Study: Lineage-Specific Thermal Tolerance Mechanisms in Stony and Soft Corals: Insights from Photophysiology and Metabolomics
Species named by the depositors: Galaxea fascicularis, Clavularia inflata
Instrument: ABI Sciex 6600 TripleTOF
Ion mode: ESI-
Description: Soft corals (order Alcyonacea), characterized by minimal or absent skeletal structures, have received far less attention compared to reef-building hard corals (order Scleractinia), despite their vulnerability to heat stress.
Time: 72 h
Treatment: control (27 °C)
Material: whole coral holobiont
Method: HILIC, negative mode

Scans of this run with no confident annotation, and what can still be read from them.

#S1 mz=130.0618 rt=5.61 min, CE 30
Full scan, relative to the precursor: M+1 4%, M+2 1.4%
41.0152 100
88.0396 94 C3H6NO2- loss of CH2N2
Call: Composition C4H8N3O2-; not identified further. Likely class: Carboxylic acids and derivatives.

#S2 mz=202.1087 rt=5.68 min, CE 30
59.0143 100 C2H3O2- acetate or sugar cross-ring ion
60.0163 2
Call: [M-H]- of C9H17NO4, probably Acetylcarnitine, CC(=O)OC(CC(=O)O)C[N+](C)(C)C. A better scan would help confirm this. The spectrum may be mixed.
Chance of each structure for C9H18NO4 [M-H]-: 0.74 Acetylcarnitine, CC(=O)OC(CC(=O)O)C[N+](C)(C)C | 0.26 none of these

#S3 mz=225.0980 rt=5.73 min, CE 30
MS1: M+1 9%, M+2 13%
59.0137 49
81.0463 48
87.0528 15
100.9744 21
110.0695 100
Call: Composition C9H13N4O3-; not identified further. A better scan would help confirm this.
